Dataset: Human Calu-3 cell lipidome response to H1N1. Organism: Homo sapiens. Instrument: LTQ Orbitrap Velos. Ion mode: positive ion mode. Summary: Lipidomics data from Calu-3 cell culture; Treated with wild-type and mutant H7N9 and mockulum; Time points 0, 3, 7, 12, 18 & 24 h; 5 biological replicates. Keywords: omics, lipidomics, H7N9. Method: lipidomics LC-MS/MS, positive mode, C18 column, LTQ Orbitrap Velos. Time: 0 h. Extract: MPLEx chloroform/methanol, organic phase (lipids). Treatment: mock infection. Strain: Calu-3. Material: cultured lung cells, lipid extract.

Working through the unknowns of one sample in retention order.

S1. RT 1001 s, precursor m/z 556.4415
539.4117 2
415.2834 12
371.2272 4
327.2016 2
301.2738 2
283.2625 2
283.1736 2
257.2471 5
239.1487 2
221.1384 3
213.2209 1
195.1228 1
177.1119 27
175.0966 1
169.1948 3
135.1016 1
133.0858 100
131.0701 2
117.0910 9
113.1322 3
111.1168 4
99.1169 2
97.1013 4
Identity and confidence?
Tentatively Octaethylene glycol monododecyl ether, CCCCCCCCCCCCOCCOCCOCCOCCOCCOCCOCCOCCO or a related isomer (C28H58O9, [M+NH4]+). Likely class: Organooxygen compounds.
Fragment ions: 117.0910 C6H13O2+; 133.0858 C6H13O3+; 177.1119 C8H17O4+; 257.2471 C16H33O2+
Ranked candidates for C28H58O9 [M+NH4]+: Octaethylene glycol monododecyl ether, CCCCCCCCCCCCOCCOCCOCCOCCOCCOCCOCCOCCO 57%; not listed 43%

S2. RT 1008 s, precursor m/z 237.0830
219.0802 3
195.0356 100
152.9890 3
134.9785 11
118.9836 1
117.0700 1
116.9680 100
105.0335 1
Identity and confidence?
Reads as calcium adduct ion (CaC8H21O3S+).

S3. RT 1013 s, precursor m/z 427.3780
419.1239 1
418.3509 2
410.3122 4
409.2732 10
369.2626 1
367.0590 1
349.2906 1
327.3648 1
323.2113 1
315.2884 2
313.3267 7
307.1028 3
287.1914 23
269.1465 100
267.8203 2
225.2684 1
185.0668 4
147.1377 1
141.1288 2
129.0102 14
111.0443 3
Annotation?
The ion is C26H51O4+. This scan alone may not settle the call. Much of the strong signal is not assigned to this ion.

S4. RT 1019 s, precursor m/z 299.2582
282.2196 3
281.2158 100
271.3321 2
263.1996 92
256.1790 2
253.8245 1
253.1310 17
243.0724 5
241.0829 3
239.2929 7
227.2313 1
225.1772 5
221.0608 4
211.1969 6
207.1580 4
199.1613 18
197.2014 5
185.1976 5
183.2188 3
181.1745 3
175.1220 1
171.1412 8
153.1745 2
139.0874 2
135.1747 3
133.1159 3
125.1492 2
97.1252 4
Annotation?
The ion is C18H35O3+. This scan alone may not settle the call. Much of the strong signal is not assigned to this ion.

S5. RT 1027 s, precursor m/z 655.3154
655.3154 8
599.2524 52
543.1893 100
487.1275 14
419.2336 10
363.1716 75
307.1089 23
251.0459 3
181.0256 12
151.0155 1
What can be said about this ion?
Candidate ion formulas, none certain: C40H44N2NaO5+ (100% of fragment height). Neutral losses: C4H8 to 599.2524.

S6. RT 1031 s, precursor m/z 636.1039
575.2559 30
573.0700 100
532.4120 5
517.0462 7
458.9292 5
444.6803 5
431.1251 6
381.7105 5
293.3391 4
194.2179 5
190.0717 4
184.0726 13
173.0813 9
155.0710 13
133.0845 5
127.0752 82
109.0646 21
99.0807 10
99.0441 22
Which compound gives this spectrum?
Small ions: 127.0752 C7H11O2+, 109.0646 C7H9O+, 99.0807 C6H11O+, 99.0441 C5H7O2+.

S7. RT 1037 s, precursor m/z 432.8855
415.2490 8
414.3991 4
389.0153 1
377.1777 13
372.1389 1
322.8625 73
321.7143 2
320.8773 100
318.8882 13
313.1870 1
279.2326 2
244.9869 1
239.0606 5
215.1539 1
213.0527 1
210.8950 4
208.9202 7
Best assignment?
Reads as inorganic or metal-containing ion. This scan alone may not settle the call.

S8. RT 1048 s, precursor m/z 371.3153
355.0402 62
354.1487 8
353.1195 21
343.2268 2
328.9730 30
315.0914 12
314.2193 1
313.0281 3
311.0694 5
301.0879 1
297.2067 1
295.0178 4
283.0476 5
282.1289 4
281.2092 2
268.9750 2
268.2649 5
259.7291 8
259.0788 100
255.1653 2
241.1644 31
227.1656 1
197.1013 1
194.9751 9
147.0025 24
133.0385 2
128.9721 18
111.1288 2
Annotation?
The ion is C22H43O4+. This scan alone may not settle the call. Much of the strong signal is not assigned to this ion.

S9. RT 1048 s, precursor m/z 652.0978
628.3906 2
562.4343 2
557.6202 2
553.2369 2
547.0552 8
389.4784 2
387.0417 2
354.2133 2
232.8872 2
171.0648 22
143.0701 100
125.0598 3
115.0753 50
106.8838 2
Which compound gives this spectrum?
Candidate ion formulas, none certain: C23H26NO21+ (71% of fragment height). Small ions: 143.0701 C7H11O3+, 115.0753 C6H11O2+.

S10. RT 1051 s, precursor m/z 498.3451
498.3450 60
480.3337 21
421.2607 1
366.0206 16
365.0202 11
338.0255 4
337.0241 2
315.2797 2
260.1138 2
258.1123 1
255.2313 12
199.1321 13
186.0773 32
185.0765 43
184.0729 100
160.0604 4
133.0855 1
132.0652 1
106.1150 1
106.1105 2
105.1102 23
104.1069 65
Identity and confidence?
Neutral losses: H2O to 480.3337. Small ions: 104.1069 C5H14NO+. Possible markers: 104.1069 (choline).

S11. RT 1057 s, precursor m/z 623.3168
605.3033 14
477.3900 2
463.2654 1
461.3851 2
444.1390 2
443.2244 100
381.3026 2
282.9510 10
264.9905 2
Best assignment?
Tentatively the lipid LPI 18:0 (C27H53O12P, [M+Na]+). This scan alone may not settle the call.
Fragment ions: 443.2244 C20H36NaO9+

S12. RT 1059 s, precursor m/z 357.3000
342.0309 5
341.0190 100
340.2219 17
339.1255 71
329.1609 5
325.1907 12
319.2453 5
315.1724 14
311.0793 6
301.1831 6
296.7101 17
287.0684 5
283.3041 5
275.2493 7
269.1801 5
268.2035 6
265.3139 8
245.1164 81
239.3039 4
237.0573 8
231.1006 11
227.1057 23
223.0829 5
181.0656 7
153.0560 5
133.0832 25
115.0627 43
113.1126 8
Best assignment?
Best ion formula, uncertain: C21H41O4+. Much of the strong signal is not assigned to this ion.

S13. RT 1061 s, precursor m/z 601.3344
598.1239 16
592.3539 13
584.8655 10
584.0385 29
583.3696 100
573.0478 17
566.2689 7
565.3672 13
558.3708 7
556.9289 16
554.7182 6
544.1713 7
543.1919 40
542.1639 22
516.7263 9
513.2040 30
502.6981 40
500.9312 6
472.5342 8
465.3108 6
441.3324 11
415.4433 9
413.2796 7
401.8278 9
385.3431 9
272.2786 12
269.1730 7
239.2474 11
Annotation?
The ion is C27H54O12P+. Another ion of the same compound would help confirm this.

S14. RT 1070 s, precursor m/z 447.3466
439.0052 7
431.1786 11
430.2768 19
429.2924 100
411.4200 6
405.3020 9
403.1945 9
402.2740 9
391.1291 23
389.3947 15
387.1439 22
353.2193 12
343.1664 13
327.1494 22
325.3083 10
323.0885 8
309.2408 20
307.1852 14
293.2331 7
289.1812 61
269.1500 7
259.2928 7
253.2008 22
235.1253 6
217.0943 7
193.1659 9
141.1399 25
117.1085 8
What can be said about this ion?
Best ion formula, uncertain: C28H47O4+. Much of the strong signal is not assigned to this ion.

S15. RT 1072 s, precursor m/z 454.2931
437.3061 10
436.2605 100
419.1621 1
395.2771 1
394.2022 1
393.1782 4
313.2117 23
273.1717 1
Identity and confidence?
Best ion formula, uncertain: C21H45NO7P+. Another ion of the same compound would help confirm this.

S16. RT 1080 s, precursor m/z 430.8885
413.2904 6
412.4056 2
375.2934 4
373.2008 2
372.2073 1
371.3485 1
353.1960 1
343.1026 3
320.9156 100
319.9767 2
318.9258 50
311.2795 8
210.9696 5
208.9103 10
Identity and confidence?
Reads as inorganic or metal-containing ion. This scan alone may not settle the call.

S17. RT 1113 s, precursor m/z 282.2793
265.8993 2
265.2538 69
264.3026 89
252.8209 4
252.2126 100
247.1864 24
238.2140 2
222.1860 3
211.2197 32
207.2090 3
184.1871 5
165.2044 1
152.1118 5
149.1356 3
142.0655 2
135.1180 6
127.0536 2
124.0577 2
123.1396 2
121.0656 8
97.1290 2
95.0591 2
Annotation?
Best ion formula, uncertain: C18H36NO+.

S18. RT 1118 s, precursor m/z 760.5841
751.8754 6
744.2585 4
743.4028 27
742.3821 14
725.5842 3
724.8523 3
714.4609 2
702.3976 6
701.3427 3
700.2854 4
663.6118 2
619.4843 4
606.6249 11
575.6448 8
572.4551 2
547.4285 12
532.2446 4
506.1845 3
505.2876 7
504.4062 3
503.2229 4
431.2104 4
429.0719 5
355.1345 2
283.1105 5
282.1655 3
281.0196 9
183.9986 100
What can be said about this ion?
Best ion formula, uncertain: C42H83NO8P+. This scan alone may not settle the call.

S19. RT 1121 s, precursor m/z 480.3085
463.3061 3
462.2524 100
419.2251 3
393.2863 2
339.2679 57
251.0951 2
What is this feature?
The ion is C23H47NO7P+. This scan alone may not settle the call. Much of the strong signal is not assigned to this ion.
